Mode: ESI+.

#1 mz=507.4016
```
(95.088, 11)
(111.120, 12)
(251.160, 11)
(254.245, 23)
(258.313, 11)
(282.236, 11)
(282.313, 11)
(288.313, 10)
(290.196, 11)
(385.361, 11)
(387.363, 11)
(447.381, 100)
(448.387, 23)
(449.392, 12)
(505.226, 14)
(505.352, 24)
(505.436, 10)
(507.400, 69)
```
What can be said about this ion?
Neutral losses: C2H4O2 to 447.381. Best ion formula, uncertain: C31H55O5+. It comes off at 558 s.

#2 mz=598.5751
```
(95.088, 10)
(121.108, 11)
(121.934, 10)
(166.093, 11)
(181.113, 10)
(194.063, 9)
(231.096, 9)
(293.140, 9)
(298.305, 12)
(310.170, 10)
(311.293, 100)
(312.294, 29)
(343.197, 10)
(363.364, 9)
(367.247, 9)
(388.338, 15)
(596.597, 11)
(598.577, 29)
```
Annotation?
Formula candidates: C37H76NO4+ (score 0.12, explains 28%). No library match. It comes off at 744 s.

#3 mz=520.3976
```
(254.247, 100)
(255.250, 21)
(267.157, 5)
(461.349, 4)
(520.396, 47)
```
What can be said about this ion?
Formula candidates: C31H54NO5+ (score 0.40, explains 57%). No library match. It comes off at 571 s.

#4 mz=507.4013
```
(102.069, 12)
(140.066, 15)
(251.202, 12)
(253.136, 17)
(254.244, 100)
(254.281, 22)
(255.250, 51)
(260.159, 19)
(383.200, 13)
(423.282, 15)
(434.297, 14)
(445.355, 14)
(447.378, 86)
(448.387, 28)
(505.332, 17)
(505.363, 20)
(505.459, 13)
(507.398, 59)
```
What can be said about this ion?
Best ion formula, uncertain: C31H55O5+. A better scan would help confirm this. Much of the strong signal is not assigned to this ion. It comes off at 559 s.

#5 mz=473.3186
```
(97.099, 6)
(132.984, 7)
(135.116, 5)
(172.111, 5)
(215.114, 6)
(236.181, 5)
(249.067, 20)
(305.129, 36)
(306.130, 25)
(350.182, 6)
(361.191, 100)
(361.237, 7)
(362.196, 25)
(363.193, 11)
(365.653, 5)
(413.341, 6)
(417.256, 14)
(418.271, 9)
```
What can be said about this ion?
Neutral losses: C4H8 to 417.256. Small ions: 135.116 C10H15+. No formula scored well. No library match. It comes off at 555 s.

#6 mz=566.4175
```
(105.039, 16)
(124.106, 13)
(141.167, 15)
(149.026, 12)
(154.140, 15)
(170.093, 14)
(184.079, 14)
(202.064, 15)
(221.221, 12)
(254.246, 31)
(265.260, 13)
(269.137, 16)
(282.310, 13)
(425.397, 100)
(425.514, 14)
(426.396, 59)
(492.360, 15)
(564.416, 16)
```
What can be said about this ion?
Neutral losses: C2H8NO4P to 425.397. Best ion formula, uncertain: C29H61NO7P+. A better scan would help confirm this. It comes off at 552 s.

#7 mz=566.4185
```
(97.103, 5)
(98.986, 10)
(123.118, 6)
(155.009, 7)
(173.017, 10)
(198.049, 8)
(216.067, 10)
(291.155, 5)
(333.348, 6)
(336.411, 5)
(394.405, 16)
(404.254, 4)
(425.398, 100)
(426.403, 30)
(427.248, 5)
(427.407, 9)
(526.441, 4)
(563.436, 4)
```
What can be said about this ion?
Best ion formula, uncertain: C29H61NO7P+. A better scan would help confirm this. It comes off at 564 s.

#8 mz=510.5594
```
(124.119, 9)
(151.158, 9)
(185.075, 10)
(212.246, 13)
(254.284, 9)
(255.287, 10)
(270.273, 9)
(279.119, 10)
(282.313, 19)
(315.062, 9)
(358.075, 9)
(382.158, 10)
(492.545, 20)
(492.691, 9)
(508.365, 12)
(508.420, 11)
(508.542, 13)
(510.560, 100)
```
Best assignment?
Best ion formula, uncertain: C34H72NO+. It comes off at 553 s.

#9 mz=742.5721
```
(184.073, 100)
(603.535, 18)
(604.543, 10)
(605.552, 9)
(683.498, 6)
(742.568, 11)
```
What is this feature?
C42H81NO7P+; most likely C42H80NO7P as [M+H]+. No structure assigned. Likely class: Glycerophospholipids. It comes off at 542 s.

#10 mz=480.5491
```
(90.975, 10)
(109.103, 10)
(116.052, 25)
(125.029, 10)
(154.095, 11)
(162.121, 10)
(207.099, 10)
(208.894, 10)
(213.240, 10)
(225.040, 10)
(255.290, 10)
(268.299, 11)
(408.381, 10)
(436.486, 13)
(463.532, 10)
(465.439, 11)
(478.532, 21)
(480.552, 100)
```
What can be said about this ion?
Best ion formula, uncertain: C33H70N+. A better scan would help confirm this. It comes off at 627 s.

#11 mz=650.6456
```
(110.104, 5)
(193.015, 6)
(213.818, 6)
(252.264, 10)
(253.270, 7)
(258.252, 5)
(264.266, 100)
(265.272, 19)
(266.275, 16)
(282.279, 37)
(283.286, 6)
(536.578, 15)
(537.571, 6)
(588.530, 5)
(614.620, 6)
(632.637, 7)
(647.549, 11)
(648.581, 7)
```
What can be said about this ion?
A weak lead: Cer 42:1;O2, C42H83NO3, [M+H]+. A better scan would help confirm this. It comes off at 713 s.

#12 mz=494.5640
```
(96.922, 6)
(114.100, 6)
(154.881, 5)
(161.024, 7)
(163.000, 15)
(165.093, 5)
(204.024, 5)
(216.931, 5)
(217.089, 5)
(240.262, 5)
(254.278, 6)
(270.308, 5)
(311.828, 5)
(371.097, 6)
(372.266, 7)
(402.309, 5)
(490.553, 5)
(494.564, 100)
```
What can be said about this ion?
Best ion formula, uncertain: C34H72N+. It comes off at 761 s.

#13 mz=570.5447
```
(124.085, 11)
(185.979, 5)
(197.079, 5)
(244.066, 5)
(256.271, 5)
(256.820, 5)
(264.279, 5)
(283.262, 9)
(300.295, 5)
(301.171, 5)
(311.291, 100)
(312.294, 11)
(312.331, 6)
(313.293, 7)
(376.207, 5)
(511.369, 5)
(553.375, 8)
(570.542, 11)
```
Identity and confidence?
Formula candidates: C35H72NO4+ (score 0.09, explains 27%). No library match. It comes off at 670 s.

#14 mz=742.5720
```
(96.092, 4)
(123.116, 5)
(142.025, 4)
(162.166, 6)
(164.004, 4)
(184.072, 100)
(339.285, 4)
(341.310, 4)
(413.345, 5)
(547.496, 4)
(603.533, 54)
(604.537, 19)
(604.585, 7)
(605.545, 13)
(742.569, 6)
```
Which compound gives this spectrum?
Probably PC O-34:3, C42H80NO7P, as [M+H]+. It comes off at 506 s.

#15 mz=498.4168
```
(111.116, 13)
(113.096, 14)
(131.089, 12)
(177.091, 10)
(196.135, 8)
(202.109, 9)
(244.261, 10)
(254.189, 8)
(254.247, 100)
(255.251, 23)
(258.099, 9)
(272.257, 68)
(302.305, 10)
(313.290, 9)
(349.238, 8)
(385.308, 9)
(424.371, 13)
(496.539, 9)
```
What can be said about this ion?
Small ions: 113.096 C7H13O+, 111.116 C8H15+. No formula scored well. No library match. It comes off at 567 s.

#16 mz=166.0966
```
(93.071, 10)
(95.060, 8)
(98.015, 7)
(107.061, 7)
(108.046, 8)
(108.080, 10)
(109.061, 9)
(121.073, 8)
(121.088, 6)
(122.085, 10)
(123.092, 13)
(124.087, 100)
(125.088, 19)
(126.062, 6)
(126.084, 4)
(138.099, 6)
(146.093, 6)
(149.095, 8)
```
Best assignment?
Neutral losses: C2H2O to 124.087, HNCO to 123.092. C8H12N3O+; most likely C8H11N3O as [M+H]+. No structure assigned. It comes off at 765 s.
Ranked candidates for C8H11N3O [M+H]+: CC(=O)Nc1cc(C)cc(N)n1 (in silico) (0.06); CC(=O)Nc1ccc(C)c(N)n1 (in silico) (0.05); CC(=O)Nc1nc(N)ccc1C (in silico) (0.04); something else (0.85)

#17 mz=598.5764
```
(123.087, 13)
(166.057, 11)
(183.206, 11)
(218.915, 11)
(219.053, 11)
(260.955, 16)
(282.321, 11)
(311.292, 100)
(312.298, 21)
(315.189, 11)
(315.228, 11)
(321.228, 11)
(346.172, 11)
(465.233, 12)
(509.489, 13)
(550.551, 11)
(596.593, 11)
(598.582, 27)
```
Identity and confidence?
Formula candidates: C37H76NO4+ (score 0.30, explains 40%). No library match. It comes off at 740 s.

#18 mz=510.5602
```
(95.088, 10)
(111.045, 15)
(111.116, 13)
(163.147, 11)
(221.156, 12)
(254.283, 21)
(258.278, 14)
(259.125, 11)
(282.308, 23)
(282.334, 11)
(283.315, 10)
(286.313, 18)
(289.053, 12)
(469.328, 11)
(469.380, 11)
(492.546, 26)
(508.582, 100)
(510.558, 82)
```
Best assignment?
Small ions: 163.147 C12H19+, 111.116 C8H15+, 111.045 C6H7O2+. No formula scored well. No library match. It comes off at 768 s.

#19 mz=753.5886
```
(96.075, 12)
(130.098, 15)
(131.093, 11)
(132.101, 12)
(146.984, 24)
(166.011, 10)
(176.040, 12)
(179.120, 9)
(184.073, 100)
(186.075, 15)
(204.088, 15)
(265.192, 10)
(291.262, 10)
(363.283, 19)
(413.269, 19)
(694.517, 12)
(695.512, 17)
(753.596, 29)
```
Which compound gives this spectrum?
Neutral losses: C3H9N to 694.517. Best ion formula, uncertain: C43H82N2O6P+. It comes off at 561 s.

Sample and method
Sample origin: Homo sapiens
Mass spectrometer: maXis
Study design: Sputum from cystic fibrosis patients was cultured at different pH values (5 to 8.5) to see how pH changes the sputum metabolome. Each patient sample is compared across the pH series, with uncultured sputum and a control series (Con) also included.
Clinical group: cystic fibrosis
Material: cystic fibrosis sputum
Treatment: culture in medium at set pH
Dose: pH 6.5
Data set: WinCF pH Experiment Dec 2015
